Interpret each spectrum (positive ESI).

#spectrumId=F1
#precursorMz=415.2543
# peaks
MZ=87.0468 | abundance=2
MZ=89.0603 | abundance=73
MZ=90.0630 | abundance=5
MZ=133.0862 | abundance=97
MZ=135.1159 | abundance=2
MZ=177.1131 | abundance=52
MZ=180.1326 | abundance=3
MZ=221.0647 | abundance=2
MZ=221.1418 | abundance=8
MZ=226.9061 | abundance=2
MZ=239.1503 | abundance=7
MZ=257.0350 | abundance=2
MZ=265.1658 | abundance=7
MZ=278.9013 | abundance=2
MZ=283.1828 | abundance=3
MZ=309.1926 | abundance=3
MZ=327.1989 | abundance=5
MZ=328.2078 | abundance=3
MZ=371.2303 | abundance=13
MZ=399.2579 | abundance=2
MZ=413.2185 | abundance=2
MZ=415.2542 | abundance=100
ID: Likely Nonaethylene glycol, OCCOCCOCCOCCOCCOCCOCCOCCOCCO (C18H38O10, [M+H]+). A better scan would help confirm this. (p = 0.90). Retention 2.6 min.
Ranked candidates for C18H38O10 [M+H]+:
- Nonaethylene glycol, OCCOCCOCCOCCOCCOCCOCCOCCOCCO (0.90)
- none of these (0.10)
Annotated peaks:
- m/z 415.2542 C18H39O10+ precursor
- m/z 327.1989 C14H31O8+ (piece *OCCOCCOCCOCCOCCOCCOCCO)
- m/z 89.0603 C4H9O2+ (piece *CCOCCO)

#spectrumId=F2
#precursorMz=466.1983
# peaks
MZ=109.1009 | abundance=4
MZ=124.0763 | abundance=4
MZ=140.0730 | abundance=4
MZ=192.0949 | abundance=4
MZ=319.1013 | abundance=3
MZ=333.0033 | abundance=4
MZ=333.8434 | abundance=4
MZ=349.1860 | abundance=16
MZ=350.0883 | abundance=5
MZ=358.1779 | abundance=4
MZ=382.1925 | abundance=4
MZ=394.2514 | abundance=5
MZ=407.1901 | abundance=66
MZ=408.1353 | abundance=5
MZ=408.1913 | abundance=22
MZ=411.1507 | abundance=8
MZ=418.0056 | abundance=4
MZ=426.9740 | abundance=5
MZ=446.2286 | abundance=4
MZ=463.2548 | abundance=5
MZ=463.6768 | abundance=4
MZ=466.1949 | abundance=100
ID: Fragments with one fitting formula: 124.0763 C7H10NO+, 109.1009 C8H13+. No formula scored well. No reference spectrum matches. Retention 2.7 min.

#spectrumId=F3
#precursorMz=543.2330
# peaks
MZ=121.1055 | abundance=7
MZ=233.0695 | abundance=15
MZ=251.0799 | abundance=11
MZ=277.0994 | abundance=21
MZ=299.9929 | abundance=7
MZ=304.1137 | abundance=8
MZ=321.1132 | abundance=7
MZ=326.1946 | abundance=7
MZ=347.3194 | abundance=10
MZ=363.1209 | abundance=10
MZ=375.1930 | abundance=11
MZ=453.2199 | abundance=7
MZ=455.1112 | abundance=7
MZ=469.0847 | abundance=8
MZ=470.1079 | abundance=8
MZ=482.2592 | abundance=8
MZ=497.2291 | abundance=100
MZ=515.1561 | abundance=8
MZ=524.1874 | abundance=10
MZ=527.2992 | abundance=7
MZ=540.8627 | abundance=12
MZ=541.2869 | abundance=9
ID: Neutral losses: CH2O2 to 497.2291. Formula candidates: C28H35N2O9+ (53% of fragment height). If right, neutral C28H34N2O9, [M+H]+. Under C28H35N2O9+: peaks explained: 497.2291 C27H33N2O7+, 363.1209 C22H19O5+, 326.1946 C17H28NO5+, 321.1132 C20H17O4+, 277.0994 C22H13+, 251.0799 C15H11N2O2+, 233.0695 C15H9N2O+. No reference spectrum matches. Retention 2.7 min.

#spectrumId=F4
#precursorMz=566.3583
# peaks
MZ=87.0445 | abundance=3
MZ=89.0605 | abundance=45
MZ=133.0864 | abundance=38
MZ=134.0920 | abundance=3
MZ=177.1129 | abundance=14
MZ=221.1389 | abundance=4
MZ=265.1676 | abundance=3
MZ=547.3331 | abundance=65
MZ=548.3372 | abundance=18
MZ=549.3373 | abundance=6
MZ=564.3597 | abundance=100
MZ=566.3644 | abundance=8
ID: Fragments with one fitting formula: 89.0605 C4H9O2+. Often a marker: 89.0605 (polyethylene glycol unit); isomers are possible. No formula scored well. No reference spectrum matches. Retention 2.9 min.

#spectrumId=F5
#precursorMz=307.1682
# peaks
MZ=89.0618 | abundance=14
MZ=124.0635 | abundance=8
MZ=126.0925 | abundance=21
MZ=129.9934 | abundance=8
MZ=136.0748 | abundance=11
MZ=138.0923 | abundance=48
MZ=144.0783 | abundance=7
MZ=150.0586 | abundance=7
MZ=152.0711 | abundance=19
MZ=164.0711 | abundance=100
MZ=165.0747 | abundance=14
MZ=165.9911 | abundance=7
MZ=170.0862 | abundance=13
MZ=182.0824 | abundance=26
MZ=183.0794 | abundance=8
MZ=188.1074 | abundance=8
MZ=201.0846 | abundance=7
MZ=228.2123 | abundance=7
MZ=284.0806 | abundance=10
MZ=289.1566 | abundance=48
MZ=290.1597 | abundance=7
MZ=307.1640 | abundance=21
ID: Neutral losses: H2O to 289.1566. No formula scored well. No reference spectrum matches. Retention 3.0 min.

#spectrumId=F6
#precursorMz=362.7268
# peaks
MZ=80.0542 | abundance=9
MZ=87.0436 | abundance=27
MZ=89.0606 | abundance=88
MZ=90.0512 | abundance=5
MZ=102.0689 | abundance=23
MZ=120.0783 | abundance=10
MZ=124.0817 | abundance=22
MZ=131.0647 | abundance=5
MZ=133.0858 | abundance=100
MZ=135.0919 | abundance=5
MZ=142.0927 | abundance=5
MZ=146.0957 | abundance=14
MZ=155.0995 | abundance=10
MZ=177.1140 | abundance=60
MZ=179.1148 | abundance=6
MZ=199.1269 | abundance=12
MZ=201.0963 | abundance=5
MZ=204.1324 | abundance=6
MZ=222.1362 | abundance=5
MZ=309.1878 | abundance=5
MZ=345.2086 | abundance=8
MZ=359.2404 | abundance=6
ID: Fragments with one fitting formula: 146.0957 C10H12N+, 87.0436 C4H7O2+. No formula scored well. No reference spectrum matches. Retention 3.1 min.

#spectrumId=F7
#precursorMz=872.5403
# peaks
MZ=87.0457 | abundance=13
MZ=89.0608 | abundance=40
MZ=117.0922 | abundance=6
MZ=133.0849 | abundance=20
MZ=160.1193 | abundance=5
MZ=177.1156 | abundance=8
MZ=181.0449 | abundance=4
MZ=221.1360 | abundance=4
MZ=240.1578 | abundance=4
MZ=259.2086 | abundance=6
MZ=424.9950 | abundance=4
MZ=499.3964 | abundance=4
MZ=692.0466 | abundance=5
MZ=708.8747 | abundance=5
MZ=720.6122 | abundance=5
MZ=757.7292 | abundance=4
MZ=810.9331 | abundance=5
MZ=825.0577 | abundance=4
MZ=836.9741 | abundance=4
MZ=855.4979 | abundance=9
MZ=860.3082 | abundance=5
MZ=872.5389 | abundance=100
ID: Tentative composition C38H82NO20+. Retention 3.3 min.

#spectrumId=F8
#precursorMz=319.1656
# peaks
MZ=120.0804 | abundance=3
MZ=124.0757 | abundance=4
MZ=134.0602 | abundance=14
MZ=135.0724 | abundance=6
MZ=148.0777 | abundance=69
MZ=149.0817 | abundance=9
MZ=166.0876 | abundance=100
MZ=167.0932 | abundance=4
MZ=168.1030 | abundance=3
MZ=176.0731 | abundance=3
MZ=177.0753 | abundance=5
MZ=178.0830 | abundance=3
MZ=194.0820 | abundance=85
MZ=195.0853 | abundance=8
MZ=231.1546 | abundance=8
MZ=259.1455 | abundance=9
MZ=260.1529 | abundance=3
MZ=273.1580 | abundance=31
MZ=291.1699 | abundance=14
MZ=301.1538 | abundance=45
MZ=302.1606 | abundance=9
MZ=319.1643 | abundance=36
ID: Likely formula C17H22N2O4 ([M+H]+, ion C17H23N2O4+). (p = 0.95). Retention 3.3 min.
Annotated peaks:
- m/z 319.1643 C17H23N2O4+ precursor
- m/z 301.1538 C17H21N2O3+ loss of H2O
- m/z 291.1699 C16H23N2O3+ loss of CO
- m/z 273.1580 C16H21N2O2+ loss of CH2O2
- m/z 194.0820 C10H12NO3+
- m/z 134.0602 C8H8NO+
- m/z 124.0757 C7H10NO+

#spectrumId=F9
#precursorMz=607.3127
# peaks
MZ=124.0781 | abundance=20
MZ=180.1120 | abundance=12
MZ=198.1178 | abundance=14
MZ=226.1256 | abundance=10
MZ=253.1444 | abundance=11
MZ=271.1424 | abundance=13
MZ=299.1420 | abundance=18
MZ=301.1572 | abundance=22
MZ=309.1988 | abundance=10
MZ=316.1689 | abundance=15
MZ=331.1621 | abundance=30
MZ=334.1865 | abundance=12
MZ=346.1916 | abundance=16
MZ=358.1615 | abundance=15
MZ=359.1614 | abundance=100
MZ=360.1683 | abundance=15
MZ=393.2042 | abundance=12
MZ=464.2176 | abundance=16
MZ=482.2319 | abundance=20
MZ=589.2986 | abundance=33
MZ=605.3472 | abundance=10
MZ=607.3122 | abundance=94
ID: Tentative composition C33H43N4O7+. A better scan would help confirm this. (p = 0.71). Retention 3.5 min.
Annotated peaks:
- m/z 607.3122 C33H43N4O7+ precursor
- m/z 589.2986 C33H41N4O6+ loss of H2O
- m/z 482.2319 C31H32NO4+
- m/z 464.2176 C26H30N3O5+
- m/z 393.2042 C25H29O4+
- m/z 360.1683 C22H22N3O2+
- m/z 358.1615 C15H24N3O7+
- m/z 346.1916 C22H24N3O+
- m/z 334.1865 C15H28NO7+
- m/z 316.1689 C22H22NO+
- m/z 301.1572 C22H21O+
- m/z 299.1420 C22H19O+
- m/z 271.1424 C16H19N2O2+
- m/z 180.1120 C9H14N3O+

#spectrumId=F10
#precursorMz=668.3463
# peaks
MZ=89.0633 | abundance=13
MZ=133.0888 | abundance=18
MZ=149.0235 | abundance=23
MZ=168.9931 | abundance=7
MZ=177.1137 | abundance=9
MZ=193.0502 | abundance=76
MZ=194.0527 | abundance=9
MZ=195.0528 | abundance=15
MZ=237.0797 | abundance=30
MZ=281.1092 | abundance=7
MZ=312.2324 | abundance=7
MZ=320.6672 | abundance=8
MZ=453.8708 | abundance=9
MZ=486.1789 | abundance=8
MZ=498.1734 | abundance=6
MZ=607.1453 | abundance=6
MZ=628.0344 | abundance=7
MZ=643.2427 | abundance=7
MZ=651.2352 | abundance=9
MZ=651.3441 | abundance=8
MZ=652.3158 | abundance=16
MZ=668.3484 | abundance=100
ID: The ion is C30H54NO15+. A better scan would help confirm this. (p = 0.92). Retention 3.6 min.
Annotated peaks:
- m/z 668.3484 C30H54NO15+ precursor
- m/z 652.3158 C29H50NO15+ loss of CH4
- m/z 651.3441 C30H53NO14+•
- m/z 486.1789 C18H32NO14+
- m/z 312.2324 C21H30NO+
- m/z 193.0502 C10H9O4+
- m/z 177.1137 C11H15NO+•
- m/z 149.0235 C8H5O3+

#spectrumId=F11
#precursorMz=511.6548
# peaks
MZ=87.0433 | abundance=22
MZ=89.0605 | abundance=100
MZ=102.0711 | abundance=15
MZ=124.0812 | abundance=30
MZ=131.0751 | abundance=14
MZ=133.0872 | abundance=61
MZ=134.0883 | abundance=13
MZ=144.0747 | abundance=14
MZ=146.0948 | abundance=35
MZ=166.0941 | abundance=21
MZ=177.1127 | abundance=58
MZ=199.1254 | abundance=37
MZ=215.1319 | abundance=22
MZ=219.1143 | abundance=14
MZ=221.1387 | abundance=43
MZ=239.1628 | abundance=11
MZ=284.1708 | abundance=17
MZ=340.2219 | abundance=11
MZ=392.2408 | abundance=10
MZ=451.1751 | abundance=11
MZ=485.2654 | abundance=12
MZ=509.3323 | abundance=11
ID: Fragments with one fitting formula: 89.0605 C4H9O2+, 87.0433 C4H7O2+. Often a marker: 89.0605 (polyethylene glycol unit); isomers are possible. No formula scored well. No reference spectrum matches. Retention 3.8 min.

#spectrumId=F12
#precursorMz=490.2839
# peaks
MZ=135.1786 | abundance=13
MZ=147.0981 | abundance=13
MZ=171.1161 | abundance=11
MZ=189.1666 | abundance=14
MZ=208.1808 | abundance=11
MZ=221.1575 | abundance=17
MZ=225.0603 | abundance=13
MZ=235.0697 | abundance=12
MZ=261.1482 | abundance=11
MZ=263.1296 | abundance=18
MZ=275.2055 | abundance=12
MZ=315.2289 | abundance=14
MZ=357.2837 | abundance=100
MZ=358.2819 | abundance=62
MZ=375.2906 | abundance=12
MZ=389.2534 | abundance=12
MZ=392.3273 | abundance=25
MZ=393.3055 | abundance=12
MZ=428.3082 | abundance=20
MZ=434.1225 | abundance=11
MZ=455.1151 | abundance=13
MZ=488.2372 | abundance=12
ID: Tentative composition C24H44NO7S+. A better scan would help confirm this. Retention 4.4 min.

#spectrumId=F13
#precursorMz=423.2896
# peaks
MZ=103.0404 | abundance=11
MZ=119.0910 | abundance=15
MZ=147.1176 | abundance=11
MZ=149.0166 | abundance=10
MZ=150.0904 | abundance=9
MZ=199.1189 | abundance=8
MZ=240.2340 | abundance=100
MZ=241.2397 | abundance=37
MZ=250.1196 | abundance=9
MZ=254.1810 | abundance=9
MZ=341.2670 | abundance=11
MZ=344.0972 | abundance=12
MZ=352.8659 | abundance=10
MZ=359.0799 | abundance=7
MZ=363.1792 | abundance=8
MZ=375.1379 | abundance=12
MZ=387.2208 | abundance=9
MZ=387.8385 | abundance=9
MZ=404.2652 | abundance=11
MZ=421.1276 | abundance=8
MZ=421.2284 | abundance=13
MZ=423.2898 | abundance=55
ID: Tentative composition C20H43N2O5S+. Retention 4.6 min.

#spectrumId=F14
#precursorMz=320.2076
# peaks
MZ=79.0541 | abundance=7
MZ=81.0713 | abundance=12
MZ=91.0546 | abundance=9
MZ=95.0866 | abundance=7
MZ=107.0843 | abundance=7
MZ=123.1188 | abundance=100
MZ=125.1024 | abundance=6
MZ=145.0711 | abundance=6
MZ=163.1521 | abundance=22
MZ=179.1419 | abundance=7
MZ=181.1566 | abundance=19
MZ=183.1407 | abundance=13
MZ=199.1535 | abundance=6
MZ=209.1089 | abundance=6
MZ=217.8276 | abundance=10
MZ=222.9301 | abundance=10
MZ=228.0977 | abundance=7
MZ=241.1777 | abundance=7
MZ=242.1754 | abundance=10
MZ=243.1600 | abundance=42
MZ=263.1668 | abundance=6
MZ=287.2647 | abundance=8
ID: Tentative composition C15H30NO6+. Another ion of the same compound would help confirm this. Much of the strong signal is not assigned to this ion. Retention 5.0 min.

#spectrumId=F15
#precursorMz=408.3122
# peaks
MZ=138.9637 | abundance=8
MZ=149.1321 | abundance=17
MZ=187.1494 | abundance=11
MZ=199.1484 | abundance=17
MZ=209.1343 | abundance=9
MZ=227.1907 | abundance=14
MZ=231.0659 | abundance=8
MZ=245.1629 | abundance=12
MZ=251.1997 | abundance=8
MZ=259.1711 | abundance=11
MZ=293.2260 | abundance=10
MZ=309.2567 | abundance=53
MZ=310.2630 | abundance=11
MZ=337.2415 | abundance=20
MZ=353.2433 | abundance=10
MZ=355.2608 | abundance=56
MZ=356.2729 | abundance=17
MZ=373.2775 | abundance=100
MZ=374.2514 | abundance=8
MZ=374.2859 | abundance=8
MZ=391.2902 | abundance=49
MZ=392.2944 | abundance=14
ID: Likely formula C24H38O4 ([M+NH4]+, ion C24H42NO4+). Retention 5.0 min.

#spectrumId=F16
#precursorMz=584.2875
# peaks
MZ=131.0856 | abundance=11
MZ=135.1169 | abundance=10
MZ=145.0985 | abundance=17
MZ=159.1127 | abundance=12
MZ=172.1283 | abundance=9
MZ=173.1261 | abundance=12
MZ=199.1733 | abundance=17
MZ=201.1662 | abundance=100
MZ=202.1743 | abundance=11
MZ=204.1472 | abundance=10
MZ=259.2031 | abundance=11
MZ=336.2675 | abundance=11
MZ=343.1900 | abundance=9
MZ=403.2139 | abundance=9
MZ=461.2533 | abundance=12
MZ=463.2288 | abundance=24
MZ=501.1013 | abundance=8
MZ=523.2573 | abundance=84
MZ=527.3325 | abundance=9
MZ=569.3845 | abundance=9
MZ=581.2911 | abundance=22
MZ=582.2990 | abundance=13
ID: Fragments with one fitting formula: 135.1169 C10H15+, 131.0856 C10H11+. No formula scored well. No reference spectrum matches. Retention 5.6 min.

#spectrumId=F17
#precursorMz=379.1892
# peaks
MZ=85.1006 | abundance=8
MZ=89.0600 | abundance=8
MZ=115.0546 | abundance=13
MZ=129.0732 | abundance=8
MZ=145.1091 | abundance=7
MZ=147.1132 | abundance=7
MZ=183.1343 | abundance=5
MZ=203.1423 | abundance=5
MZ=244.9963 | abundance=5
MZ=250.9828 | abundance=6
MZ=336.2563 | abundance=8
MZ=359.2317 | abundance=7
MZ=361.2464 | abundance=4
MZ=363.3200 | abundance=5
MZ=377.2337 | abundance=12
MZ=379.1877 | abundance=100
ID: Tentative composition C22H28NaO4+. A better scan would help confirm this. Retention 5.7 min.

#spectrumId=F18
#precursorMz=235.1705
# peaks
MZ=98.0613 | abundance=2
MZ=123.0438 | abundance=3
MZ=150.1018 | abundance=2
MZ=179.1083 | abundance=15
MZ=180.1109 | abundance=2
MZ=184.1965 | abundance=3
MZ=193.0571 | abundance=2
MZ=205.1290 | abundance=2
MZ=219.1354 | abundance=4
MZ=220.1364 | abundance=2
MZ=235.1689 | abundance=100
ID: The ion is C15H23O2+. A better scan would help confirm this. Retention 5.9 min.

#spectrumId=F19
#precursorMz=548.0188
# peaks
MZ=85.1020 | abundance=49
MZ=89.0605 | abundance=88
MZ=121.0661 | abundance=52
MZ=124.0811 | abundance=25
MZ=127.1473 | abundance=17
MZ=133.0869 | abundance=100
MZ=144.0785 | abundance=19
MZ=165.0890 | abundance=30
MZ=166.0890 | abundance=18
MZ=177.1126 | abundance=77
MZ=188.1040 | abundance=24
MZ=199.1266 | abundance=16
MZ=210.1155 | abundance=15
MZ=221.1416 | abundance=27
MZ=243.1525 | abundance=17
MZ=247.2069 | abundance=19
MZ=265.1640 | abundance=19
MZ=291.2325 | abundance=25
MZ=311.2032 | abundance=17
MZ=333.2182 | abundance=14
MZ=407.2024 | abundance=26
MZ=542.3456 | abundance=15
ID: Fragments with one fitting formula: 127.1473 C9H19+, 89.0605 C4H9O2+, 85.1020 C6H13+. Often a marker: 89.0605 (polyethylene glycol unit); isomers are possible. No formula scored well. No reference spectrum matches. Retention 6.2 min.

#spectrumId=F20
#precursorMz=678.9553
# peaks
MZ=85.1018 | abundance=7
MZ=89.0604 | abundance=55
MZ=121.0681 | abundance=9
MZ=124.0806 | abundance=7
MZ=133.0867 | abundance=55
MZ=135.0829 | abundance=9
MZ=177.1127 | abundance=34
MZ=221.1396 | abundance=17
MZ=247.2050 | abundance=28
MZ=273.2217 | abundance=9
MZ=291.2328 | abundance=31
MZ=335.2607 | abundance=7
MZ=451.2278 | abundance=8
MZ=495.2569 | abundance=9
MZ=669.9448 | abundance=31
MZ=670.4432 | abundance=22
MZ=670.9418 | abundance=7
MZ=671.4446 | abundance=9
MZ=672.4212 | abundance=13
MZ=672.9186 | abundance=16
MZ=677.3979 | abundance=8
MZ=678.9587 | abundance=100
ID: Fragments with one fitting formula: 89.0604 C4H9O2+, 85.1018 C6H13+. Often a marker: 89.0604 (polyethylene glycol unit); isomers are possible. No formula scored well. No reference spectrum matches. Retention 6.2 min.

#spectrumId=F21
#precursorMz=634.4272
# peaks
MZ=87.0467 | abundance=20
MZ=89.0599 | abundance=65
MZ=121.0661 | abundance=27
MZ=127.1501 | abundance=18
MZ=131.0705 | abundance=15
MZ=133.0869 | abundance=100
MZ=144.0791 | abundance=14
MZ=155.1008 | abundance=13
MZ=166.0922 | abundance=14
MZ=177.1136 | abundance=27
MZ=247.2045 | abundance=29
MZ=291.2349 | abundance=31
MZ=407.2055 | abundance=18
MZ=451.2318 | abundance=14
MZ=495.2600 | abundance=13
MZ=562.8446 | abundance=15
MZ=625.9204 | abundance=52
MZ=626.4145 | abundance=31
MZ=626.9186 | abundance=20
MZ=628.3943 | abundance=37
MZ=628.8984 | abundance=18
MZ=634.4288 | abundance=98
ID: Fragments with one fitting formula: 131.0705 C6H11O3+, 89.0599 C4H9O2+. Often a marker: 89.0599 (polyethylene glycol unit); isomers are possible. No formula scored well. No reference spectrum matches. Retention 6.2 min.

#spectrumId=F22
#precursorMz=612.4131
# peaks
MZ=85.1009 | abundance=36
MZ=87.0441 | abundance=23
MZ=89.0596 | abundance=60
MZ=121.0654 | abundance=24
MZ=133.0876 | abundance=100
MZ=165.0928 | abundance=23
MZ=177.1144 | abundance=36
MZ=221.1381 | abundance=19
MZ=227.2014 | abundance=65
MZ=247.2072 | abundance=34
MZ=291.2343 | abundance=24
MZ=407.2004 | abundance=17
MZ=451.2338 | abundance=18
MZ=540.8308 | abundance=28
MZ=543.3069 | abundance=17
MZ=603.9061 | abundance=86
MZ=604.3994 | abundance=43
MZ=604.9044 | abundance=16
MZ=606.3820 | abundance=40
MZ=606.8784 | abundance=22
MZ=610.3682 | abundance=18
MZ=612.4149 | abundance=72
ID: Fragments with one fitting formula: 121.0654 C8H9O+, 89.0596 C4H9O2+, 87.0441 C4H7O2+, 85.1009 C6H13+. Often a marker: 89.0596 (polyethylene glycol unit); isomers are possible. No formula scored well. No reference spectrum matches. Retention 6.3 min.

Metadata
Species: Homo sapiens
MS platform: maXis impact HD
Extract: 90% ethanol-water
Method: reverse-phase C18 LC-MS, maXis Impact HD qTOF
Material: stool (fecal swab)
Dataset: American Gut Phase 1 - Metabolomics
Keywords: human, stool, fecal, metabolome
MassIVE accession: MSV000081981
